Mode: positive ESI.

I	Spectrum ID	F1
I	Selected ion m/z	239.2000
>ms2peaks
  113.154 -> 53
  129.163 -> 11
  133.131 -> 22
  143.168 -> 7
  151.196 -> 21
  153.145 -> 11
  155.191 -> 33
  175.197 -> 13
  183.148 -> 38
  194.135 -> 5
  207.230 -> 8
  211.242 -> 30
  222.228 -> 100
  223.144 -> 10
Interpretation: Best ion formula, uncertain: C15H27O2+. A better scan would help confirm this. Some main peaks are unassigned, so the spectrum may be mixed. tR 553 s.

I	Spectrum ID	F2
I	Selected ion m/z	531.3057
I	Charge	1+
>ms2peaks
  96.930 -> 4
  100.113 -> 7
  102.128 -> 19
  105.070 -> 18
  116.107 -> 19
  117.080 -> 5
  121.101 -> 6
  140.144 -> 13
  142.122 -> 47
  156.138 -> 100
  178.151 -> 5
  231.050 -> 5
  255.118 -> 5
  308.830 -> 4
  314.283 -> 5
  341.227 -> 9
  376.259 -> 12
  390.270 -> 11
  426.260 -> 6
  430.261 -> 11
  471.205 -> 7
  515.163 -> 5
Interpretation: Low-mass fragments fit 140.144 C9H18N+, 121.101 C9H13+, 105.070 C8H9+, 102.128 C6H16N+, 100.113 C6H14N+. Tentative formulas, best first: C29H43N2O7+ 0.13. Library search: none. tR 568 s.

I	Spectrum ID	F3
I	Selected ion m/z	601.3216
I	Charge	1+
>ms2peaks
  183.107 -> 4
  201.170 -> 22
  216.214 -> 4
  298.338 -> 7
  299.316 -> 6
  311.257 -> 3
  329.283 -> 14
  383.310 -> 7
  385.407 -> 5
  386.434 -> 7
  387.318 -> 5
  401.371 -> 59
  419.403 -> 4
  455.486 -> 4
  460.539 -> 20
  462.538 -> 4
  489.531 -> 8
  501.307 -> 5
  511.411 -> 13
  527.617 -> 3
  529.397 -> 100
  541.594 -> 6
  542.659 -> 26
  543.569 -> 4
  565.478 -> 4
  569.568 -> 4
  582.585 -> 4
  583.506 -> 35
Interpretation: Best ion formula, uncertain: C30H49O12+. A better scan would help confirm this. Some main peaks are unassigned, so the spectrum may be mixed. tR 569 s.

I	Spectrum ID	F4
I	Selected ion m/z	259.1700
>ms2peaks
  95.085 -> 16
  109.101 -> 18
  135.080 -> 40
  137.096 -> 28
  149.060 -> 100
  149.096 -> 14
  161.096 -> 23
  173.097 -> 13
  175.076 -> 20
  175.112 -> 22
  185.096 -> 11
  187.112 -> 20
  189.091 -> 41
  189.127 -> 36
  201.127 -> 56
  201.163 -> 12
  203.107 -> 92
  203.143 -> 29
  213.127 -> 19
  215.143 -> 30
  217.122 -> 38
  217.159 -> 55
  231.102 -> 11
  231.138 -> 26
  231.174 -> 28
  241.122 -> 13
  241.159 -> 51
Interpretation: Neutral losses: H2O to 241.159, CO to 231.174. Tentative formulas, best first: C17H23O2+ 0.89. If C17H23O2+: main product ions: 241.159 C17H21O+, 231.174 C16H23O+, 231.138 C15H19O2+, 217.159 C15H21O+, 217.122 C14H17O2+, 215.143 C15H19O+, 213.127 C15H17O+, 203.143 C14H19O+, 203.107 C13H15O2+, 201.163 C15H21+, 201.127 C14H17O+, 189.127 C13H17O+, 189.091 C12H13O2+, 187.112 C13H15O+, 185.096 C13H13O+, 175.112 C12H15O+, 175.076 C11H11O2+, 173.097 C12H13O+, 161.096 C11H13O+, 149.096 C10H13O+, 149.060 C9H9O2+, 137.096 C9H13O+, 135.080 C9H11O+, 109.101 C8H13+, 95.085 C7H11+. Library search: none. tR 580 s.

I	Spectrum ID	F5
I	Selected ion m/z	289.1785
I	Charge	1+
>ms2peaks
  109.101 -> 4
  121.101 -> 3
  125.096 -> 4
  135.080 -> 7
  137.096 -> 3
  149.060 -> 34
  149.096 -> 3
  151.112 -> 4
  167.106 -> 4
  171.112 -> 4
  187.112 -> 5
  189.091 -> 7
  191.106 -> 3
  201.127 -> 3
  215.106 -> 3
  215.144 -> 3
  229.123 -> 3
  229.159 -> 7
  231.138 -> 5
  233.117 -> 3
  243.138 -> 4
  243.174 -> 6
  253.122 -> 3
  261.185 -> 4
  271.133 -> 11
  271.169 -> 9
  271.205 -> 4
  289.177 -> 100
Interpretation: Neutral losses: H2O to 271.169, CO to 261.185, CH2O2 to 243.174, C2H4O2 to 229.159. Low-mass fragments fit 149.096 C10H13O+, 121.101 C9H13+, 109.101 C8H13+. No confident formula. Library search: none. tR 574 s.

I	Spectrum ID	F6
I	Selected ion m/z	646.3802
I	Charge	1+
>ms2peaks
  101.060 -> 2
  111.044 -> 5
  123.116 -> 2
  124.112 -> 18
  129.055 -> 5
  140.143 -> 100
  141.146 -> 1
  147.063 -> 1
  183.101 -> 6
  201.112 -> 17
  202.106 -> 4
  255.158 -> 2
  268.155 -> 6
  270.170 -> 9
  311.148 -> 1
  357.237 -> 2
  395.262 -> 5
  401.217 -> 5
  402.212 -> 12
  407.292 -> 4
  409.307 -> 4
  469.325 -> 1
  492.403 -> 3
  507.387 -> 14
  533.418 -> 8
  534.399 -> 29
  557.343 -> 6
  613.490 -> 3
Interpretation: Low-mass fragments fit 140.143 C9H18N+, 124.112 C8H14N+. No confident formula. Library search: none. tR 570 s.

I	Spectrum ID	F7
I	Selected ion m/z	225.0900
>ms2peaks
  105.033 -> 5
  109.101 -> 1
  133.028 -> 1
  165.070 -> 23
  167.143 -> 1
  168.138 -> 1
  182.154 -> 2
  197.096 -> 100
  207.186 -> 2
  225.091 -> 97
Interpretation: Tentatively methyl 2-hydroxy-2,2-diphenylacetate, COC(=O)C(O)(c1ccccc1)c1ccccc1 (C15H14O3, [M+H-H2O]+). tR 552 s.
Structure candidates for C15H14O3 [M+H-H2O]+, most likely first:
  methyl 2-hydroxy-2,2-diphenylacetate, COC(=O)C(O)(c1ccccc1)c1ccccc1 0.69
  other 0.31
Annotated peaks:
  105.033 C7H5O+
  165.070 C13H9+ (C2H4O2 lost)
  197.096 C14H13O+ (CO lost)
  225.091 precursor

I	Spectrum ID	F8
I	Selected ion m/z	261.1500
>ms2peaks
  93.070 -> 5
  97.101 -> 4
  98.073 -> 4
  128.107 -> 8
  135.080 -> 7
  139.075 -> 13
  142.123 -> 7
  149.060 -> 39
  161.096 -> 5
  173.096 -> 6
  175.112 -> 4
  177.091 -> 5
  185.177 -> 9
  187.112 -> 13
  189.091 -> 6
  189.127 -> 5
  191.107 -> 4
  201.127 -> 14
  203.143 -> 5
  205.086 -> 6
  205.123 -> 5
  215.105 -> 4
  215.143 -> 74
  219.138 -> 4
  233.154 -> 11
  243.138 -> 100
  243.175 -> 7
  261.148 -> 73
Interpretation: Likely calcium adduct ion: CaC13H23N3+. tR 576 s.

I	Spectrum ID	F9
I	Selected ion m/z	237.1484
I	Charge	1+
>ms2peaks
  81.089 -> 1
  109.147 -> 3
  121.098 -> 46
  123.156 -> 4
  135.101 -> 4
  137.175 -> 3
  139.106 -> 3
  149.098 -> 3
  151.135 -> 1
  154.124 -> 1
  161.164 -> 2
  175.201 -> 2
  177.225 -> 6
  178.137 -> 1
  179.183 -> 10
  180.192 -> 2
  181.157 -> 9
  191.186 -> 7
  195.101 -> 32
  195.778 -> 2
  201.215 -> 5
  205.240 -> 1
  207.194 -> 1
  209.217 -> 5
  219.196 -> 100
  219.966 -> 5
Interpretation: Best ion formula, uncertain: C14H21O3+. A better scan would help confirm this. Some main peaks are unassigned, so the spectrum may be mixed. tR 561 s.

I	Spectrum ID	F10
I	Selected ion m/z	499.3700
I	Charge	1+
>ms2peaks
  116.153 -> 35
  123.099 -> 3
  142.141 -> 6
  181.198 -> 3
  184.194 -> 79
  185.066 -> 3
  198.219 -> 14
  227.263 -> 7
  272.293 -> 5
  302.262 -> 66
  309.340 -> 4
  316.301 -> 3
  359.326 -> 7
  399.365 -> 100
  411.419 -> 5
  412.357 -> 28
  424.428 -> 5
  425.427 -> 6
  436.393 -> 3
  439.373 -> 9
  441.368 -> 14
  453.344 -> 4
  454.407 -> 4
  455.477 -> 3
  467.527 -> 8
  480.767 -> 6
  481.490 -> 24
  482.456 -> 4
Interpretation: C27H51N2O6+; most likely C27H50N2O6 as [M+H]+. No structure assigned. A better scan would help confirm this. tR 566 s.
Annotated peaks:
  272.293 C17H38NO+
  302.262 C21H34O+•
  359.326 C20H43N2O3+
  441.368 C25H49N2O4+ (C2H2O2 lost)

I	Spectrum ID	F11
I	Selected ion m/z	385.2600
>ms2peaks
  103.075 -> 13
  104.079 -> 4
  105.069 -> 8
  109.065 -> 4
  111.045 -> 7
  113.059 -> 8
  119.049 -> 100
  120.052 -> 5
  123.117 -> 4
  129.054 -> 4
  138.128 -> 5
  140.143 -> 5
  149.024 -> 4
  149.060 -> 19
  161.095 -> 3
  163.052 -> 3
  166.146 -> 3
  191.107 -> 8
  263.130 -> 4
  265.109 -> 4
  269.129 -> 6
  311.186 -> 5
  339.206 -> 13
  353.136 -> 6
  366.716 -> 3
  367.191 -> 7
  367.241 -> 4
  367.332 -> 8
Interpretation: Low-mass fragments fit 111.045 C6H7O2+, 105.069 C8H9+. Tentative formulas, best first: C22H33N4O2+ 0.11. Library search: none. tR 577 s.

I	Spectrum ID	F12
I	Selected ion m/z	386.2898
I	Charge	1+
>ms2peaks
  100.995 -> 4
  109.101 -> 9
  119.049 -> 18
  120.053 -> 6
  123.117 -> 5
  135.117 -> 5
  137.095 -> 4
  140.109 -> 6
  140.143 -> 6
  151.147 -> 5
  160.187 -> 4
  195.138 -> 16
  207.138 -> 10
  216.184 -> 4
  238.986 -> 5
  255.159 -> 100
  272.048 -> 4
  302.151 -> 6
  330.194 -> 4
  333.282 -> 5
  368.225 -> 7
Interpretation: Tentative formulas, best first: C21H40NO5+ 0.65. If C21H40NO5+: peaks explained: 255.159 C14H23O4+, 207.138 C13H19O2+, 195.138 C12H19O2+, 140.143 C9H18N+, 137.095 C9H13O+, 135.117 C10H15+, 123.117 C9H15+, 119.049 C8H7O+, 109.101 C8H13+. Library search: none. tR 571 s.

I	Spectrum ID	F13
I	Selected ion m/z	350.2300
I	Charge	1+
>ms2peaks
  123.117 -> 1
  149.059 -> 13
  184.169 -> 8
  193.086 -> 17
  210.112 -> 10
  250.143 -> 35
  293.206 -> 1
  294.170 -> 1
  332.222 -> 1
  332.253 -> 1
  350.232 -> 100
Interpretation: C20H32NO4+; most likely C20H31NO4 as [M+H]+. No structure assigned. tR 578 s.
Structure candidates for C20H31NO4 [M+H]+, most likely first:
  CC(=O)c1ccc(OCC(O)CN2C(C)(C)CC(O)CC2(C)C)cc1 0.15
  CC(=O)c1ccccc1OCC(O)CN1C(C)(C)CC(O)CC1(C)C 0.05
  other 0.80
Annotated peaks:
  149.059 C9H9O2+
  184.169 C11H22NO+
  193.086 C11H13O3+
  210.112 C11H16NO3+
  250.143 C14H20NO3+
  350.232 precursor

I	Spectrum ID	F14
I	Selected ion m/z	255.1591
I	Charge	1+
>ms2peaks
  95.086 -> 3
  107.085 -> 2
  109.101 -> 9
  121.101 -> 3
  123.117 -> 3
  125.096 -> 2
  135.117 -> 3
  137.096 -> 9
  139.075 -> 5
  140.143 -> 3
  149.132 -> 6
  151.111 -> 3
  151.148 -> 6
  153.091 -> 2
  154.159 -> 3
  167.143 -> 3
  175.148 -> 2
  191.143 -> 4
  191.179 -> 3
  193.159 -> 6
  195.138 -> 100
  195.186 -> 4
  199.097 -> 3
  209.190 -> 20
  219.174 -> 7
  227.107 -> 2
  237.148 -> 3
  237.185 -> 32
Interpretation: C14H23O4+; most likely C14H22O4 as [M+H]+. No structure assigned. A better scan would help confirm this. tR 548 s.
Annotated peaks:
  109.101 C8H13+
  137.096 C9H13O+
  139.075 C8H11O2+
  149.132 C11H17+
  151.148 C11H19+
  191.143 C13H19O+ (CH2O2 + H2O lost)
  193.159 C13H21O+ (CH2O3 lost)
  195.138 C12H19O2+ (C2H4O2 lost)

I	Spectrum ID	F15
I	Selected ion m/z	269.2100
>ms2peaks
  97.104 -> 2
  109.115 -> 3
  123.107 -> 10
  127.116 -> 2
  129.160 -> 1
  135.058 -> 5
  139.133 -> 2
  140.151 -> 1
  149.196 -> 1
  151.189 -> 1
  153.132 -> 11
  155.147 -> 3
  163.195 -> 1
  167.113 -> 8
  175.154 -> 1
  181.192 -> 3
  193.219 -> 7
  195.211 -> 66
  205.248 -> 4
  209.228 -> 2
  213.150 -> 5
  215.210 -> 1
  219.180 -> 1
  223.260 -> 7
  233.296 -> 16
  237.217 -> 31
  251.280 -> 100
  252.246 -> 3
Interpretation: Ion formula C16H29O3+; adduct and structure open. A better scan would help confirm this. Some main peaks are unassigned, so the spectrum may be mixed. tR 550 s.

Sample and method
Organism: Homo sapiens
Mass spectrometer: LTQ Orbitrap Velos
Run details: material: primary human airway epithelial cells; time: 36 h; method: lipidomics LC-MS/MS positive mode, HSS T3 column, LTQ Orbitrap Velos; treatment: mock infection
Title: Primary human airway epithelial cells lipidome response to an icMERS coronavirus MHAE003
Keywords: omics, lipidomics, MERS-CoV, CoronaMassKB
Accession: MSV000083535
